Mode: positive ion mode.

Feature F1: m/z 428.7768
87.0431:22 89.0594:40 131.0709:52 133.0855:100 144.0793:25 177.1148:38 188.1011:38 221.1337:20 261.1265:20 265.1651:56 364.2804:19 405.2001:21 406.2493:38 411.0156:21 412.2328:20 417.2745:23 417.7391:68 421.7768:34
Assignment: Fragments with one fitting formula: 89.0594 C4H9O2+, 87.0431 C4H7O2+. Observed at 3.3 min.

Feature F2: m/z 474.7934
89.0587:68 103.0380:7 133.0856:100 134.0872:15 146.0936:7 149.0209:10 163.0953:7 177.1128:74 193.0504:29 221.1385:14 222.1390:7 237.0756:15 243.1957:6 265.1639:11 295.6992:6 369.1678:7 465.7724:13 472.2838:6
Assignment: Fragments with one fitting formula: 103.0380 C4H7O3+, 89.0587 C4H9O2+. Observed at 3.4 min.

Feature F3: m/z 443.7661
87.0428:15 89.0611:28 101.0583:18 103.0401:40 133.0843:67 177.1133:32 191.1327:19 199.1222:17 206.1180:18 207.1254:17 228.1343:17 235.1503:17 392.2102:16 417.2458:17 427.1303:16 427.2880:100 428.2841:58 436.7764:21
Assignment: Fragments with one fitting formula: 89.0611 C4H9O2+, 87.0428 C4H7O2+. Observed at 3.4 min.

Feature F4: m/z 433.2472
103.0713:23 133.0863:79[C6H13O3+] 133.1117:25 177.1165:23 195.0967:18 217.1051:20 221.1375:38[C10H21O5+] 228.1195:100[C9H19NNaO4+] 249.0176:22 265.1758:33 287.1049:22 375.1863:20 388.1612:22 408.8553:18 424.2273:21 424.7340:19 428.2617:36 431.3362:22
Assignment: [2M+Na]+ of C9H19NO4; a weak lead is Dexpanthenol, CC(C)(CO)C(O)C(=O)NCCCO or something close to it. Another ion of the same compound would help confirm this. Confidence 0.51. Observed at 3.3 min.

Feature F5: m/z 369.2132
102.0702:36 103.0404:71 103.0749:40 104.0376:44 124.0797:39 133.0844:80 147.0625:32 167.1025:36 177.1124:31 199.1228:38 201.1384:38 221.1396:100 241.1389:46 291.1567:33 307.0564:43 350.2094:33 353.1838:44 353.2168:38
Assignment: No annotation. Observed at 3.2 min.

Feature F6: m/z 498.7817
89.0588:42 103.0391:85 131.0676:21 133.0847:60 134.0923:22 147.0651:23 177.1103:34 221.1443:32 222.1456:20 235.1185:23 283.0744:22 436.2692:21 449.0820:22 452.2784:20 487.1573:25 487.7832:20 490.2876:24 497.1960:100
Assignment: Fragments with one fitting formula: 89.0588 C4H9O2+. Observed at 3.4 min.

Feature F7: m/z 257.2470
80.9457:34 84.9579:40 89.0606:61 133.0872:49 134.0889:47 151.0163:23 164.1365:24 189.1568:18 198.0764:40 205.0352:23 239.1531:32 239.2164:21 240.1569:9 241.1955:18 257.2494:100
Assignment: Best ion formula, uncertain: C16H33O2+. Some main peaks are unassigned, so the spectrum may be mixed. Observed at 1.7 min.

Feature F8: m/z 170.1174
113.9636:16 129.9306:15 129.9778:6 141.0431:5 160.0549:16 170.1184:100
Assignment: Best ion formula, uncertain: C9H16NO2+. Observed at 1.0 min.

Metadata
Organism: Homo sapiens
MS platform: maXis
Preparation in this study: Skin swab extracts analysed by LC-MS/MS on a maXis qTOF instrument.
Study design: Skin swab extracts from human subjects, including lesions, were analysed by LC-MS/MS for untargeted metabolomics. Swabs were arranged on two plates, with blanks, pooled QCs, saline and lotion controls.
Material: skin swab extract
Project: skin swabs
Accession: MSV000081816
